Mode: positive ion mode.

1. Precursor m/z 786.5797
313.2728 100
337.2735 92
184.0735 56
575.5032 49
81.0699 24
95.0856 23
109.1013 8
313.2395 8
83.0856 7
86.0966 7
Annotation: Fragments with one fitting formula: 109.1013 C8H13+, 95.0856 C7H11+, 86.0966 C5H12N+, 83.0856 C6H11+, 81.0699 C6H9+. Elutes at 6.9 min.

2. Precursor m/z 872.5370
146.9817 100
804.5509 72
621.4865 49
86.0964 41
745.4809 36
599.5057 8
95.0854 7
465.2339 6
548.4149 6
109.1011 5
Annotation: Fragments with one fitting formula: 109.1011 C8H13+, 95.0854 C7H11+, 86.0964 C5H12N+. Elutes at 7.2 min.

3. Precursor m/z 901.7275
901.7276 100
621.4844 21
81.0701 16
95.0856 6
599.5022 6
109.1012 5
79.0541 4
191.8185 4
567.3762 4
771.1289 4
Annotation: Best ion formula, uncertain: C57H98NaO6+. Elutes at 6.9 min.
Peak formulas, by exact mass: 901.7276 C57H98NaO6+ (precursor) | 621.4844 C39H66NaO4+ | 109.1012 C8H13+ | 95.0856 C7H11+ | 81.0701 C6H9+ | 79.0541 C6H7+

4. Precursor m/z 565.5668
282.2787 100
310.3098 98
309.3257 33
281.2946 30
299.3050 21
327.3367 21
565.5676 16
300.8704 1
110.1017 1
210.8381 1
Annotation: [M+H]+ of C36H72N2O2; probably N-[2-(hexadecanoylamino)ethyl]octadecanamide, CCCCCCCCCCCCCCCCCC(=O)NCCNC(=O)CCCCCCCCCCCCCCC or a near isomer. Class: Fatty Acyls. Elutes at 7.0 min.
Peak formulas, by exact mass: 565.5676 C36H73N2O2+ (precursor) | 327.3367 C20H43N2O+ | 310.3098 C20H40NO+ | 309.3257 C20H41N2+ | 299.3050 C18H39N2O+ | 282.2787 C18H36NO+ | 281.2946 C18H37N2+
Chance of each structure for C36H72N2O2 [M+H]+: N-[2-(hexadecanoylamino)ethyl]octadecanamide, CCCCCCCCCCCCCCCCCC(=O)NCCNC(=O)CCCCCCCCCCCCCCC (73%) | not listed (27%)

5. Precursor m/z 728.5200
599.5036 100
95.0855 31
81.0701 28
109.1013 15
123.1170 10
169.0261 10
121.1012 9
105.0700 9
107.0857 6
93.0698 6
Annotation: [M+NH4]+ of C40H71O8P; probably CCCCCC=CCC=CCCCCCCCC(=O)OCC(COP(=O)(O)OC)OC(=O)CCCCCCCC=CCC=CCCCCC or a near isomer. Elutes at 7.0 min.
Peak formulas, by exact mass: 599.5036 C39H67O4+ (CH8NO4P lost) | 169.0261 C4H10O5P+ | 123.1170 C9H15+ | 121.1012 C9H13+ | 109.1013 C8H13+ | 107.0857 C8H11+ | 105.0700 C8H9+ | 95.0855 C7H11+ | 93.0698 C7H9+ | 81.0701 C6H9+
Chance of each structure for C40H71O8P [M+NH4]+: CCCCCC=CCC=CCCCCCCCC(=O)OCC(COP(=O)(O)OC)OC(=O)CCCCCCCC=CCC=CCCCCC (73%) | CCC=CCC=CCC=CCCCCCCCCCC(=O)OC(COC(=O)CCCCCCCC=CCCCCCC)COP(=O)(O)OC (3%) | not listed (24%)

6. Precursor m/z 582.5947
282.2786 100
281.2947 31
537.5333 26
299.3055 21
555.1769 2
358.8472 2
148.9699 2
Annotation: Tentatively N-[2-(hexadecanoylamino)ethyl]octadecanamide, CCCCCCCCCCCCCCCCCC(=O)NCCNC(=O)CCCCCCCCCCCCCCC or a related isomer (C36H72N2O2, [M+NH4]+). Elutes at 7.0 min.
Peak formulas, by exact mass: 537.5333 C34H69N2O2+ (C2H7N lost) | 299.3055 C18H39N2O+ | 282.2786 C18H36NO+ | 281.2947 C18H37N2+
Chance of each structure for C36H72N2O2 [M+NH4]+: N-[2-(hexadecanoylamino)ethyl]octadecanamide, CCCCCCCCCCCCCCCCCC(=O)NCCNC(=O)CCCCCCCCCCCCCCC (65%) | not listed (35%)

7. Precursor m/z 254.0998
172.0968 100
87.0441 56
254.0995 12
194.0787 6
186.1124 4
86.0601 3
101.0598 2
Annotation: Tentatively 2-[acetyl(2-acetyloxyethyl)amino]ethyl acetate, CC(=O)OCCN(CCOC(C)=O)C(C)=O (C10H17NO5, [M+Na]+). Class: Carboxylic acids and derivatives. Elutes at 7.3 min.
Peak formulas, by exact mass: 254.0995 C10H17NNaO5+ (precursor) | 194.0787 C8H13NNaO3+ (C2H4O2 lost) | 172.0968 C8H14NO3+ (C2H3NaO2 lost) | 87.0441 C4H7O2+ (C6H10NNaO3 lost)
Chance of each structure for C10H17NO5 [M+Na]+: 2-[acetyl(2-acetyloxyethyl)amino]ethyl acetate, CC(=O)OCCN(CCOC(C)=O)C(C)=O (65%) | not listed (35%)

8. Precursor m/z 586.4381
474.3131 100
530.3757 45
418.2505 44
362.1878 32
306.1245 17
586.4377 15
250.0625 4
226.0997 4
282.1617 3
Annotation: Likely formula C36H60NO3P ([M+H]+, ion C36H61NO3P+). Class: Benzene and substituted derivatives. Elutes at 7.0 min.
Peak formulas, by exact mass: 586.4377 C36H61NO3P+ (precursor) | 530.3757 C32H53NO3P+ (C4H8 lost) | 474.3131 C28H45NO3P+ (C8H16 lost) | 418.2505 C24H37NO3P+ (C12H24 lost) | 362.1878 C20H29NO3P+ | 306.1245 C16H21NO3P+ | 250.0625 C12H13NO3P+
Chance of each structure for C36H60NO3P [M+H]+: CCCCN(CCCC)P(=O)(Oc1ccc(C(C)(C)C)cc1C(C)(C)C)Oc1ccc(C(C)(C)C)cc1C(C)(C)C (in silico) (11%) | CC(C)(C)c1cc(C(C)(C)C)c(OP(N)(=O)Oc2c(C(C)(C)C)cc(C(C)(C)C)cc2C(C)(C)C)c(C(C)(C)C)c1 (in silico) (3%) | not listed (86%)

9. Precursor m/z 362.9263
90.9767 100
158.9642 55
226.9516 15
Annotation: Probably not a sample metabolite as such: salt cluster ion, C5H5O10Na6+. Elutes at 7.5 min.

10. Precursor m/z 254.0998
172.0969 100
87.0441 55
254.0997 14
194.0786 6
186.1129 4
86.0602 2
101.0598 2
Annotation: Tentatively 2-[acetyl(2-acetyloxyethyl)amino]ethyl acetate, CC(=O)OCCN(CCOC(C)=O)C(C)=O (C10H17NO5, [M+Na]+). Class: Carboxylic acids and derivatives. Elutes at 6.8 min.
Peak formulas, by exact mass: 254.0997 C10H17NNaO5+ (precursor) | 194.0786 C8H13NNaO3+ (C2H4O2 lost) | 172.0969 C8H14NO3+ (C2H3NaO2 lost) | 87.0441 C4H7O2+ (C6H10NNaO3 lost)
Chance of each structure for C10H17NO5 [M+Na]+: 2-[acetyl(2-acetyloxyethyl)amino]ethyl acetate, CC(=O)OCCN(CCOC(C)=O)C(C)=O (65%) | not listed (35%)

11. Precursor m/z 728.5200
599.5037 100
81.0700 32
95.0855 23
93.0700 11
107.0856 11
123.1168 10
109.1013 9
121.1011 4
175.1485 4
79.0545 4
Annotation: [M+NH4]+ of C40H71O8P; probably CCCCCC=CCC=CCCCCCCCC(=O)OCC(COP(=O)(O)OC)OC(=O)CCCCCCCC=CCC=CCCCCC or a near isomer. Elutes at 7.5 min.
Peak formulas, by exact mass: 599.5037 C39H67O4+ (CH8NO4P lost) | 123.1168 C9H15+ | 121.1011 C9H13+ | 109.1013 C8H13+ | 107.0856 C8H11+ | 95.0855 C7H11+ | 93.0700 C7H9+ | 81.0700 C6H9+
Chance of each structure for C40H71O8P [M+NH4]+: CCCCCC=CCC=CCCCCCCCC(=O)OCC(COP(=O)(O)OC)OC(=O)CCCCCCCC=CCC=CCCCCC (73%) | CCC=CCC=CCC=CCCCCCCCCCC(=O)OC(COC(=O)CCCCCCCC=CCCCCCC)COP(=O)(O)OC (3%) | not listed (24%)

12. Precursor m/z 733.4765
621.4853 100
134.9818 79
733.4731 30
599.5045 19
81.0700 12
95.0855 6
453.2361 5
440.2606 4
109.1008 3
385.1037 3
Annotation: Tentatively CCCCCC=CCC=CCCCCCCCC(=O)OCC(COP(=O)(O)OC)OC(=O)CCCCCCCC=CCC=CCCCCC or a related isomer (C40H71O8P, [M+Na]+). Elutes at 7.1 min.
Peak formulas, by exact mass: 733.4731 C40H71NaO8P+ (precursor) | 599.5045 C39H67O4+ (CH4NaO4P lost) | 453.2361 C22H39NaO6P+ | 134.9818 CH5NaO4P+ | 95.0855 C7H11+ | 81.0700 C6H9+
Chance of each structure for C40H71O8P [M+Na]+: CCCCCC=CCC=CCCCCCCCC(=O)OCC(COP(=O)(O)OC)OC(=O)CCCCCCCC=CCC=CCCCCC (62%) | CCC=CCC=CCC=CCCCCCCCCCC(=O)OC(COC(=O)CCCCCCCC=CCCCCCC)COP(=O)(O)OC (4%) | not listed (34%)

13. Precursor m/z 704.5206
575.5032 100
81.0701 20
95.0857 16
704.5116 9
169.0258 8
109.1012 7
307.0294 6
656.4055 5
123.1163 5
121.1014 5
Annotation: Tentatively CCCCCC=CCC=CCCCCCCCC(=O)OC(COC(=O)CCCCCCCCCCCCCCC)COP(=O)(O)OC or a related isomer (C38H71O8P, [M+NH4]+). Class: Glycerophospholipids. Elutes at 7.5 min.
Peak formulas, by exact mass: 575.5032 C37H67O4+ (CH8NO4P lost) | 169.0258 C4H10O5P+ | 123.1163 C9H15+ | 121.1014 C9H13+ | 109.1012 C8H13+ | 95.0857 C7H11+ | 81.0701 C6H9+
Chance of each structure for C38H71O8P [M+NH4]+: CCCCCC=CCC=CCCCCCCCC(=O)OC(COC(=O)CCCCCCCCCCCCCCC)COP(=O)(O)OC (53%) | CCCCCC=CCC=CCCCCCCCC(=O)OCC(COP(=O)(O)OC)OC(=O)CCCCCCCCCCCCCCC (in silico) (4%) | CCCCCC=CCCCCCCCC(=O)OCC(COP(=O)(O)OC)OC(=O)CCCCCCCC=CCCCCCCCCC (3%) | not listed (40%)

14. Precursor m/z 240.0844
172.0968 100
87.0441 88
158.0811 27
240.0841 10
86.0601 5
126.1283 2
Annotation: Tentative formulas, best first: C9H15NNaO5+ (score 0.13, explains 95%). Fragments with one fitting formula: 87.0441 C4H7O2+. Elutes at 7.3 min.

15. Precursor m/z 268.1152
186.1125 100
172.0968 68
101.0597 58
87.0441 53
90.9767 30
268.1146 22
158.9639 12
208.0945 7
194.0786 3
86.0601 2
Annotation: Likely formula C11H19NO5 ([M+Na]+, ion C11H19NNaO5+). Class: Carboxylic acids and derivatives. This ion alone may not settle the call. Elutes at 7.2 min.
Peak formulas, by exact mass: 268.1146 C11H19NNaO5+ (precursor) | 208.0945 C9H15NNaO3+ (C2H4O2 lost) | 186.1125 C9H16NO3+ (C2H3NaO2 lost) | 172.0968 C8H14NO3+ (C3H5NaO2 lost) | 101.0597 C5H9O2+ (C6H10NNaO3 lost) | 87.0441 C4H7O2+ (C7H12NNaO3 lost)

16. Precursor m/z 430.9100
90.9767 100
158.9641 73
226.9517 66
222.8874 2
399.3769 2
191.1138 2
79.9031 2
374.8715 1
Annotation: Reads as inorganic or metal-containing ion. Elutes at 6.8 min.

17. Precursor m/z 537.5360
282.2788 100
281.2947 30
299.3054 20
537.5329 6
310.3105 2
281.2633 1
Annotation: [M+H]+ of C34H68N2O2; probably N-[2-(hexadecanoylamino)ethyl]hexadecanamide, CCCCCCCCCCCCCCCC(=O)NCCNC(=O)CCCCCCCCCCCCCCC or a near isomer. Class: Fatty Acyls. Elutes at 6.9 min.
Peak formulas, by exact mass: 537.5329 C34H69N2O2+ (precursor) | 299.3054 C18H39N2O+ | 282.2788 C18H36NO+ | 281.2947 C18H37N2+
Chance of each structure for C34H68N2O2 [M+H]+: N-[2-(hexadecanoylamino)ethyl]hexadecanamide, CCCCCCCCCCCCCCCC(=O)NCCNC(=O)CCCCCCCCCCCCCCC (73%) | 2-hexyl-N-[2-(2-hexyldecanoylamino)ethyl]decanamide, CCCCCCCCC(CCCCCC)C(=O)NCCNC(=O)C(CCCCCC)CCCCCCCC (4%) | not listed (23%)

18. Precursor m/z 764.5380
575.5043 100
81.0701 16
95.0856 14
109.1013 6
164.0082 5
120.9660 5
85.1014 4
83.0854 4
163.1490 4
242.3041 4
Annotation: Likely formula C40H75O10P ([M+NH4]+, ion C40H79NO10P+). Elutes at 7.1 min.
Peak formulas, by exact mass: 575.5043 C37H67O4+ (C3H12NO6P lost) | 109.1013 C8H13+ | 95.0856 C7H11+ | 85.1014 C6H13+ | 81.0701 C6H9+

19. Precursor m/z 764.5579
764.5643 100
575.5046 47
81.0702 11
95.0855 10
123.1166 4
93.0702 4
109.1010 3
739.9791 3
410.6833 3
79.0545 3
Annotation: Fragments with one fitting formula: 123.1166 C9H15+, 109.1010 C8H13+, 95.0855 C7H11+, 93.0702 C7H9+, 81.0702 C6H9+, 79.0545 C6H7+. Elutes at 6.7 min.

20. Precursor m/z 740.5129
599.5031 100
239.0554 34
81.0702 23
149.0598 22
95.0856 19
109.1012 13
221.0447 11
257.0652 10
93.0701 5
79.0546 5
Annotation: Tentative formulas, best first: C44H70NO8+ (score 0.09, explains 92%). Fragments with one fitting formula: 109.1012 C8H13+, 95.0856 C7H11+, 93.0701 C7H9+, 81.0702 C6H9+, 79.0546 C6H7+. Elutes at 6.9 min.

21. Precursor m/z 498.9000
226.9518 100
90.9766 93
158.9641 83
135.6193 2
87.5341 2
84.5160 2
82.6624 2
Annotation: Probably not a sample metabolite as such: salt cluster ion, C7H3O10F6Na6+. Elutes at 7.4 min.

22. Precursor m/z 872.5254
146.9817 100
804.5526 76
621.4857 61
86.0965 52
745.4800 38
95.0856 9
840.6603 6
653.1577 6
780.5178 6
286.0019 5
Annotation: Fragments with one fitting formula: 95.0856 C7H11+, 86.0965 C5H12N+. Elutes at 6.9 min.

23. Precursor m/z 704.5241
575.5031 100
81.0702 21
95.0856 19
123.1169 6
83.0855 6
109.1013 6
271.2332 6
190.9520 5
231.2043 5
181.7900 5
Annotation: Tentatively CCCCCC=CCC=CCCCCCCCC(=O)OC(COC(=O)CCCCCCCCCCCCCCC)COP(=O)(O)OC or a related isomer (C38H71O8P, [M+NH4]+). Class: Glycerophospholipids. Elutes at 7.1 min.
Peak formulas, by exact mass: 575.5031 C37H67O4+ (CH8NO4P lost) | 123.1169 C9H15+ | 109.1013 C8H13+ | 95.0856 C7H11+ | 83.0855 C6H11+ | 81.0702 C6H9+
Chance of each structure for C38H71O8P [M+NH4]+: CCCCCC=CCC=CCCCCCCCC(=O)OC(COC(=O)CCCCCCCCCCCCCCC)COP(=O)(O)OC (53%) | CCCCCC=CCC=CCCCCCCCC(=O)OCC(COP(=O)(O)OC)OC(=O)CCCCCCCCCCCCCCC (in silico) (4%) | CCCCCC=CCCCCCCCC(=O)OCC(COP(=O)(O)OC)OC(=O)CCCCCCCC=CCCCCCCCCC (3%) | not listed (40%)

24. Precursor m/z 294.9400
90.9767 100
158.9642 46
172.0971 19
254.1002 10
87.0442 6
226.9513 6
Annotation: Reads as inorganic or metal-containing ion. Elutes at 7.5 min.

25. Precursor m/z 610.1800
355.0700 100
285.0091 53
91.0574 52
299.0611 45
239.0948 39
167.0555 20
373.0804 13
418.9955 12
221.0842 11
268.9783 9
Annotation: Reads as siloxane background ion. Elutes at 7.4 min.

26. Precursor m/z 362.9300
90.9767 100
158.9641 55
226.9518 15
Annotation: Probably not a sample metabolite as such: salt cluster ion, C2H9O10SNa6+. Elutes at 7.4 min.

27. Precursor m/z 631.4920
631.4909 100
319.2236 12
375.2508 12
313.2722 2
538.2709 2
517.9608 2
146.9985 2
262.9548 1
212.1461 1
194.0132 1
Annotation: Likely formula C37H68O6 ([M+Na]+, ion C37H68NaO6+). Class: Glycerolipids. Elutes at 7.0 min.
Peak formulas, by exact mass: 631.4909 C37H68NaO6+ (precursor) | 375.2508 C21H36NaO4+ | 319.2236 C18H32NaO3+ | 313.2722 C19H37O3+

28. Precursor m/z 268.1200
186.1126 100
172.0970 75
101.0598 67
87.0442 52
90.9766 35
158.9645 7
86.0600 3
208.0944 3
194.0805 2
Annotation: Fragments with one fitting formula: 172.0970 C8H14NO3+, 101.0598 C5H9O2+, 87.0442 C4H7O2+. Elutes at 6.7 min.

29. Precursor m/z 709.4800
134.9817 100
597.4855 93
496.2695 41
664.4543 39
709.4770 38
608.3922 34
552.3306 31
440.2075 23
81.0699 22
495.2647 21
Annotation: Likely formula C38H71O8P ([M+Na]+, ion C38H71NaO8P+). Elutes at 7.5 min.

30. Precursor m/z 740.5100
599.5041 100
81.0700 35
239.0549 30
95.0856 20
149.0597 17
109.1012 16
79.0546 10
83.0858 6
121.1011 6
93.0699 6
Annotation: Tentatively the lipid PE 34:2 (C39H74NO8P, [M+Na]+). What was isolated is the M+2 isotope of that ion. Elutes at 7.4 min.

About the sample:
Sample origin: Zea mays, Bacillus subtilis
MS platform: Q-Exactive
Preparation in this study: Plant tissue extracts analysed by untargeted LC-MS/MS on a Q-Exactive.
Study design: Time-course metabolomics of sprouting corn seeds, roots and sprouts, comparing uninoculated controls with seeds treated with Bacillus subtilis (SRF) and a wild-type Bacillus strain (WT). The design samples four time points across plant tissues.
Material: root
Time: time point T4
Dataset: Corn Time Laps II
Keywords: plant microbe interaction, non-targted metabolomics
